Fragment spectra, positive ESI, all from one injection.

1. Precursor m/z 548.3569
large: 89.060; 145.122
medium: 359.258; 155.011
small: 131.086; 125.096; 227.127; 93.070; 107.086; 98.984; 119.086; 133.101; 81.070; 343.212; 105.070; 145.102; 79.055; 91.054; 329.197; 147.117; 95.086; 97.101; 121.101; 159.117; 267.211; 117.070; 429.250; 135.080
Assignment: Low-mass fragments fit 145.122 C8H17O2+, 131.086 C10H11+, 125.096 C8H13O+, 119.086 C9H11+, 107.086 C8H11+, 93.070 C7H9+, 89.060 C4H9O2+, 81.070 C6H9+. Formula candidates: C31H50NO7+ (91% of fragment height). Observed at 10.3 min.

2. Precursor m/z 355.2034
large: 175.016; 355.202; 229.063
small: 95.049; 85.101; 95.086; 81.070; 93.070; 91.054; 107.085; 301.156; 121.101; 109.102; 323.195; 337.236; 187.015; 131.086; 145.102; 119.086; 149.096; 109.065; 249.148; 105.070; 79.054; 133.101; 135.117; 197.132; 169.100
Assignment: Fragments: 229.063 C10H14O4P+, 175.016 C6H8O4P+, 95.086 C7H11+, 95.049 C6H7O+, 85.101 C6H13+, 81.070 C6H9+. Ion C19H32O4P+, likely [M+H]+ of C19H31O4P; structure open. (p = 0.89). Observed at 10.7 min.

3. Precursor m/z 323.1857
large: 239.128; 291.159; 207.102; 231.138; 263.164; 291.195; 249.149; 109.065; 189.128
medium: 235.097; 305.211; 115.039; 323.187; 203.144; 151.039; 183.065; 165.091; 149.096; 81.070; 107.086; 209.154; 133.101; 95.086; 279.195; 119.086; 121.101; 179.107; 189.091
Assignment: Precursor loses CH4O to 291.159, C2H4O2 to 263.164. Main product ions: 291.159 C17H23O4+, 263.164 C16H23O3+, 249.149 C15H21O3+, 239.128 C13H19O4+, 231.138 C15H19O2+, 207.102 C12H15O3+. Ion C18H27O5+, likely [M+H]+ of C18H26O5; structure open. (p = 0.87). Observed at 10.1 min.

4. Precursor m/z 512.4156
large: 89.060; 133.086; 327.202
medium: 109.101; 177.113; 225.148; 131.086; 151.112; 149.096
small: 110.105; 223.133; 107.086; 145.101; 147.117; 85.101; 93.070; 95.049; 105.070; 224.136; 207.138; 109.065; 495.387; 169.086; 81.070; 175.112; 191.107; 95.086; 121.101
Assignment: Fragment formulas: 327.202 C14H31O8+, 109.101 C8H13+, 89.060 C4H9O2+. Ion formula probably C26H58NO8+. (p = 0.64). Observed at 10.5 min.
Chance of each structure for C26H54O8 [M+NH4]+: Dodecylheptaglycol, CCCCCCCCCCCCOCCOCCOCCOCCOCCOCCOCCO (0.38); none of these (0.62)

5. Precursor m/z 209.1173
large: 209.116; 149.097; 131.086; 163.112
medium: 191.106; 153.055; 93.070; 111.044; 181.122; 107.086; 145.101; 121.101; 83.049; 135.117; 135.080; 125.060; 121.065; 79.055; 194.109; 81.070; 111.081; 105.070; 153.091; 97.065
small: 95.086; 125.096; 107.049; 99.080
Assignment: Precursor loses H2O to 191.106, CH2O2 to 163.112, C4H8 to 153.055, C2H4O2 to 149.097. Assigned ions: 191.106 C12H15O2+, 163.112 C11H15O+, 149.097 C10H13O+, 131.086 C10H11+. Ion formula C12H17O3+; adduct and structure open. (p = 1.00). Observed at 10.6 min.

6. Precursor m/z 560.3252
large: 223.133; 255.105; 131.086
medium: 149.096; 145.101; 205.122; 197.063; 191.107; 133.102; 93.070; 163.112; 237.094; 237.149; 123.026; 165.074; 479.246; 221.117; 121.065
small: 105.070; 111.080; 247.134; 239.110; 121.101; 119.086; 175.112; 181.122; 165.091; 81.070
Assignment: Fragment formulas: 255.105 C13H19O3S+, 223.133 C13H19O3+, 205.122 C13H17O2+, 149.096 C10H13O+, 145.101 C11H13+, 131.086 C10H11+. Ion C28H50NO8S+, likely [M+NH4]+ of C28H46O8S; structure open. (p = 0.89). Observed at 10.7 min.

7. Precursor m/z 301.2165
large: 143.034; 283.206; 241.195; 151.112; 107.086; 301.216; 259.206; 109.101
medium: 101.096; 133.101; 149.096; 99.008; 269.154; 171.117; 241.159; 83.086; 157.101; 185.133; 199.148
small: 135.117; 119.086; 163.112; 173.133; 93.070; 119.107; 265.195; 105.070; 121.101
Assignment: Precursor loses H2O to 283.206, C2H2O to 259.206, C2H4O2 to 241.195. Peaks explained: 283.206 C20H27O+, 241.195 C18H25+. Ion formula C20H29O2+; adduct and structure open. (p = 1.00). Observed at 10.4 min.

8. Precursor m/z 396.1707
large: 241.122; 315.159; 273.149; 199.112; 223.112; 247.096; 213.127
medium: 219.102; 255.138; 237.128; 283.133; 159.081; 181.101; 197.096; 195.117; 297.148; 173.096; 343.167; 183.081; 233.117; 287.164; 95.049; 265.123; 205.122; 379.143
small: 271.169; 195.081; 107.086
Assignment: Probably not a sample metabolite as such: calcium adduct ion, CaC15H33N2O5Cl+. (p = 0.53). Observed at 10.0 min.

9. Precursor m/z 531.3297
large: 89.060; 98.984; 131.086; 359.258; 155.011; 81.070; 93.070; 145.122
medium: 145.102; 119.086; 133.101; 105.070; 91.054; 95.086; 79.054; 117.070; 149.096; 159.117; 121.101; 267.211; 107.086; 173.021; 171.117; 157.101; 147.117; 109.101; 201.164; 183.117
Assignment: Formula candidates: C24H52O10P+ (94% of fragment height); C29H48NaO7+ (100% of fragment height). If right, neutral C24H51O10P, [M+H]+. If C24H52O10P+: fragment formulas: 155.011 C3H8O5P+, 131.086 C10H11+, 98.984 H4O4P+, 93.070 C7H9+, 89.060 C4H9O2+, 81.070 C6H9+. Observed at 10.3 min.

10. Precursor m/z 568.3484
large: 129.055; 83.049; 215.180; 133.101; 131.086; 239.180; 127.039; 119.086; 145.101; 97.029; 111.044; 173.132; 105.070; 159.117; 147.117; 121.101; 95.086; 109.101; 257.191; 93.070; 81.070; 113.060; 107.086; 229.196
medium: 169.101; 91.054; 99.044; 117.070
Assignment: Peaks explained: 239.180 C18H23+, 215.180 C16H23+, 131.086 C10H11+, 129.055 C6H9O3+, 127.039 C6H7O3+, 83.049 C5H7O+. Ion C30H50NO9+, likely [M+NH4]+ of C30H46O9; structure open. (p = 0.77). Observed at 10.2 min.

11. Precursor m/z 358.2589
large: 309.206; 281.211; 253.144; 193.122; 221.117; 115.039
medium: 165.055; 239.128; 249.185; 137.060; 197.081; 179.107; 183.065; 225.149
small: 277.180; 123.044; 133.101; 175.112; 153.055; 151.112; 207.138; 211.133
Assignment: Main product ions: 309.206 C18H29O4+, 281.211 C17H29O3+, 193.122 C12H17O2+, 115.039 C5H7O3+. Ion C19H36NO5+, likely [M+NH4]+ of C19H32O5; structure open. (p = 0.85). Observed at 10.5 min.

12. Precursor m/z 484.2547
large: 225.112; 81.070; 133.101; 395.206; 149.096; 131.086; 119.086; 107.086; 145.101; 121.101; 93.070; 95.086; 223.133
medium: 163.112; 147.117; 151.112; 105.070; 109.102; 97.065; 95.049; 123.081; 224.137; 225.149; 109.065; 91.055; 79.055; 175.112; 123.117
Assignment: Main product ions: 395.206 C21H31O7+, 225.112 C12H17O4+, 81.070 C6H9+. Ion formula probably C24H38NO9+. (p = 0.75). Observed at 10.4 min.

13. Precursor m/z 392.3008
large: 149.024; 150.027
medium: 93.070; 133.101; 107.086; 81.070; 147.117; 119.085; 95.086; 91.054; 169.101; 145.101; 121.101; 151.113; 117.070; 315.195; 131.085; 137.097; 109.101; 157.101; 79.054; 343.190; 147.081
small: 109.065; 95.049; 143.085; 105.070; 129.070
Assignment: Low-mass fragments fit 169.101 C13H13+, 147.117 C11H15+, 119.085 C9H11+, 107.086 C8H11+, 95.086 C7H11+, 93.070 C7H9+, 91.054 C7H7+, 81.070 C6H9+. Observed at 10.4 min.

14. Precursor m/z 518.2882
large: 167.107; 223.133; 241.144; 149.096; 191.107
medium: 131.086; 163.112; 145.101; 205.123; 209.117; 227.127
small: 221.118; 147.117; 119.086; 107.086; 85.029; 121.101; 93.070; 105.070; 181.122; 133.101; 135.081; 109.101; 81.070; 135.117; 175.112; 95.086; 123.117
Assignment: Low-mass fragments fit 167.107 C10H15O2+, 163.112 C11H15O+, 149.096 C10H13O+, 147.117 C11H15+, 145.101 C11H13+, 131.086 C10H11+, 119.086 C9H11+, 107.086 C8H11+. Formula candidates: C25H45NO8P+ (96% of fragment height). Observed at 10.7 min.

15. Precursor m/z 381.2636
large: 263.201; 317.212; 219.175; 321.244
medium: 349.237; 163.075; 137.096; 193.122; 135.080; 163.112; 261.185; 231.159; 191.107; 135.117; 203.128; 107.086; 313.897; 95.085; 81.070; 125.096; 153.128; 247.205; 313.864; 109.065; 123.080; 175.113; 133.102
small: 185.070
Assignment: Precursor loses CH4O to 349.237. Main product ions: 317.212 C20H29O3+, 263.201 C17H27O2+, 219.175 C15H23O+. Ion C22H37O5+, likely [M+H]+ of C22H36O5; structure open. (p = 0.83). Observed at 10.9 min.

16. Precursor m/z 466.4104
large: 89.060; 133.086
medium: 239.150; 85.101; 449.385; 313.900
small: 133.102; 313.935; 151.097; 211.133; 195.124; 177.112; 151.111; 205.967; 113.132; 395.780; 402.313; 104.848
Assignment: Precursor loses NH3 to 449.385. Peaks explained: 449.385 C25H53O6+, 151.097 C6H15O4+, 85.101 C6H13+. [M+NH4]+ of C25H52O6; a weak lead is CCCCCCCCCCCCCCCOCCOCCOCCOCCOCCO or something close to it. (p = 0.51). Observed at 11.4 min.
Chance of each structure for C25H52O6 [M+NH4]+: CCCCCCCCCCCCCCCOCCOCCOCCOCCOCCO (0.51); none of these (0.49)

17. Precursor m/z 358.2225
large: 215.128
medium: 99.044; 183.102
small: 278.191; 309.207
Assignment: Ion C18H32NO6+, likely [M+NH4]+ of C18H28O6; structure open. This scan alone may not settle the call. (p = 0.88). Observed at 10.0 min.

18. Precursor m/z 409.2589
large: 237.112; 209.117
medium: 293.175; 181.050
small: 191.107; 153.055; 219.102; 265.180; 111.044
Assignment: Peaks explained: 237.112 C13H17O4+, 209.117 C12H17O3+. Ion C23H37O6+, likely [M+H]+ of C23H36O6; structure open. (p = 0.85). Observed at 10.4 min.

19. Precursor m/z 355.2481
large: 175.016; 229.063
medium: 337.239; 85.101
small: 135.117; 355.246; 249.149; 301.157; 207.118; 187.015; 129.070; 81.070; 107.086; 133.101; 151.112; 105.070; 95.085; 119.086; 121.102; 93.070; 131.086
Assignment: Ion formula probably C20H35O5+. This scan alone may not settle the call. Much of the strong signal is not assigned to this ion. Observed at 10.6 min.

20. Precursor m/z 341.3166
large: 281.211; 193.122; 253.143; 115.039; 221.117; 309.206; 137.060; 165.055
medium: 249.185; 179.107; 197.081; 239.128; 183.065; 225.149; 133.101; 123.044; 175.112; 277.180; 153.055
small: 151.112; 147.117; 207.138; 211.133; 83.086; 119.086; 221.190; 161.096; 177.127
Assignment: Ion formula C20H41N2O2+; adduct and structure open. This scan alone may not settle the call. Much of the strong signal is not assigned to this ion. Observed at 10.5 min.

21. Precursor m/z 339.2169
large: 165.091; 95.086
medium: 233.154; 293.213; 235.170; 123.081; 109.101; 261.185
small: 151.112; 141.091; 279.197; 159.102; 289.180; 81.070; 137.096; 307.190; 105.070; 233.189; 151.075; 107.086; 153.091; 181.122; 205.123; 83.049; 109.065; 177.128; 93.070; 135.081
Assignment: Precursor loses CH2O2 to 293.213. Fragments: 165.091 C10H13O2+, 95.086 C7H11+. Ion C19H31O5+, likely [M+H]+ of C19H30O5; structure open. (p = 0.89). Observed at 9.8 min.

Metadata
Source given for the study: Ocean Environmental Samples
Mass spectrometer: Q Exactive
Study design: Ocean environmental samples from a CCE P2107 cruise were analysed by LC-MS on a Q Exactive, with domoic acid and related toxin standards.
Method: Q Exactive
Setting: ocean, CCE P2107 cruise
Project: 220420 CCEP2107JA EnvMetabOrbi
